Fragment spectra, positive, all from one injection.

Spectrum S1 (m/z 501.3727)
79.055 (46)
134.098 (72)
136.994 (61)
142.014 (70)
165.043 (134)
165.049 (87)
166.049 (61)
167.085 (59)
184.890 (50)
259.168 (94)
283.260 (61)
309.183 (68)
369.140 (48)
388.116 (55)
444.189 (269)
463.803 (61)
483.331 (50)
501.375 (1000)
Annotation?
No formula scored well. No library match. Observed at 10.2 min. Energy setting: 15.

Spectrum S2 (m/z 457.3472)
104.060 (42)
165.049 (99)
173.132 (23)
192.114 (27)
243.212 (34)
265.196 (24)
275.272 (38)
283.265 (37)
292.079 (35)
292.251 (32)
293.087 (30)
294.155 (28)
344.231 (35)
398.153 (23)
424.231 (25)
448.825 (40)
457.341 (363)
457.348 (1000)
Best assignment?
No formula scored well. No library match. Observed at 10.2 min. Energy setting: 15.

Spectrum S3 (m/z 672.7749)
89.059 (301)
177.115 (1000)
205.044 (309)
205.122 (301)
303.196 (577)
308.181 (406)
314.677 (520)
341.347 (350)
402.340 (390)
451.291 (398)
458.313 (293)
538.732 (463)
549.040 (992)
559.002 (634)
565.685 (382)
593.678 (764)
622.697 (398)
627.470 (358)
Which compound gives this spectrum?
No formula scored well. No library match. The spectrum may be mixed. Observed at 10.3 min. Energy setting: 15.

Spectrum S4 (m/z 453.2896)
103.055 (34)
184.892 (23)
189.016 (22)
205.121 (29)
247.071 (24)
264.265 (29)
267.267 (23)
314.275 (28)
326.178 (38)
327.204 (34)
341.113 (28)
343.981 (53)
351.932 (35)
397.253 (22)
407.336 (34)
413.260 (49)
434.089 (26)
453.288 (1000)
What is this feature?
Likely multiply charged ion. This ion alone may not settle the call. (p = 0.90). Observed at 9.6 min. Energy setting: 15.

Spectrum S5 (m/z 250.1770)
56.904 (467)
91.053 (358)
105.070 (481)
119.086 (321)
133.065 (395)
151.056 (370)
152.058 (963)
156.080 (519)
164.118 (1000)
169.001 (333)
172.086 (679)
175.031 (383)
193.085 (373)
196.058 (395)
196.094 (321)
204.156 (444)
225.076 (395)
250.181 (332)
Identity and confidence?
No formula scored well. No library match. Observed at 10.0 min. Energy setting: 15.

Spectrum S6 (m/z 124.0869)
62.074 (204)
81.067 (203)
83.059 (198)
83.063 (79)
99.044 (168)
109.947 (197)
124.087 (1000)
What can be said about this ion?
Tentative composition C6H10N3+. The call may need more than this one scan. Observed at 10.0 min. Energy setting: 15.

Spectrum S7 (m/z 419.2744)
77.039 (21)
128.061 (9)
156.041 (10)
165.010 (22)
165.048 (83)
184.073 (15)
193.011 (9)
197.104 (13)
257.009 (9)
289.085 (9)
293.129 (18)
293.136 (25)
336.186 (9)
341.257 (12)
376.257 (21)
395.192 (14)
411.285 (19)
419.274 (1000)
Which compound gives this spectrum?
Tentative composition C23H40NaO5+. A better scan would help confirm this. Observed at 9.4 min. Energy setting: 15.

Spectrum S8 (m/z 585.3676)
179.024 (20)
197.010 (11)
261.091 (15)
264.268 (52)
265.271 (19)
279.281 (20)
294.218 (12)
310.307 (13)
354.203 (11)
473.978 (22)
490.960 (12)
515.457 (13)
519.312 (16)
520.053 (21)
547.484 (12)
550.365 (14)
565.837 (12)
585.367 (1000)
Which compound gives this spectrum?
Likely multiply charged ion. This ion alone may not settle the call. (p = 0.90) The spectrum may be mixed. Observed at 9.5 min. Energy setting: 15.

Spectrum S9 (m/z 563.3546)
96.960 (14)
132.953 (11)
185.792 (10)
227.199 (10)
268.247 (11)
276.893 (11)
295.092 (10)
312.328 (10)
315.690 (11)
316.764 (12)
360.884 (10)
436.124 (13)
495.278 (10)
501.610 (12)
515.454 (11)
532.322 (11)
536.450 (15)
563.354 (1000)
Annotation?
Likely multiply charged ion. This ion alone may not settle the call. (p = 0.90) The spectrum may be mixed. Observed at 9.5 min. Energy setting: 15.

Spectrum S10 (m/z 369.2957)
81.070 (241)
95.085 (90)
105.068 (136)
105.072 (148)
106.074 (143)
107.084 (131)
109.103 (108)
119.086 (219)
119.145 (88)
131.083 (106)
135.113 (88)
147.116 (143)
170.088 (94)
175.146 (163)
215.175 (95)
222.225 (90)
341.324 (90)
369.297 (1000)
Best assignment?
No formula scored well. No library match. The spectrum may be mixed. Observed at 10.1 min. Energy setting: 15.

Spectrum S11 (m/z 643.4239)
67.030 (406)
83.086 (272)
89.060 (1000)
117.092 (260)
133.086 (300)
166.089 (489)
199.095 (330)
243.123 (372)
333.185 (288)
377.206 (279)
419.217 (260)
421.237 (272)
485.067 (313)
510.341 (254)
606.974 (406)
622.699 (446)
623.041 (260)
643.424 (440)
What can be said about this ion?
No formula scored well. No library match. The spectrum may be mixed. Observed at 10.3 min. Energy setting: 15.

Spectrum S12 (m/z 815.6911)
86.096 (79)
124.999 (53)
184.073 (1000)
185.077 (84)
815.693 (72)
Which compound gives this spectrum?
Likely the lipid SM 42:2;O2 (C47H93N2O6P, [M+H]+). What was isolated is the M+2 isotope of that ion. (p = 0.86). Observed at 9.4 min. Energy setting: 15.

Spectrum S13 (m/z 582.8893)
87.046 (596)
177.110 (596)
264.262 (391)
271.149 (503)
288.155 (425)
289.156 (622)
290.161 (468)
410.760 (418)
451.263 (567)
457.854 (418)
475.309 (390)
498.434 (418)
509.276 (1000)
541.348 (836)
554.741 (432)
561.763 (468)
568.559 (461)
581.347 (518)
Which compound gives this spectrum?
Likely multiply charged ion. This ion alone may not settle the call. (p = 0.90) The spectrum may be mixed. Observed at 9.5 min. Energy setting: 15.

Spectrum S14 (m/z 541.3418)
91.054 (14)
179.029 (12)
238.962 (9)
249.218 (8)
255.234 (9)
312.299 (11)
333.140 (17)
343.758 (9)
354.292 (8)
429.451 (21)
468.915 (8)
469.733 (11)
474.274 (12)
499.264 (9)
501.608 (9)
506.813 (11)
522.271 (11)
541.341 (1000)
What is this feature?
Likely multiply charged ion. This ion alone may not settle the call. (p = 0.90) The spectrum may be mixed. Observed at 9.5 min. Energy setting: 15.

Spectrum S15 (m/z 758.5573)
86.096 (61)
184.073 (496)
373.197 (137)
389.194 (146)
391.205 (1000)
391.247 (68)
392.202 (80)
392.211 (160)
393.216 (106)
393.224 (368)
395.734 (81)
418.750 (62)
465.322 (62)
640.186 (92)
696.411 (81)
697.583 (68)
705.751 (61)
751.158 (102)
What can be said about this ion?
Tentative formulas, best first: C42H82NO6P2+ 0.18. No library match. The spectrum may be mixed. Observed at 10.3 min. Energy setting: 15.

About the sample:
MS platform: Waters SYNAPT G2-S
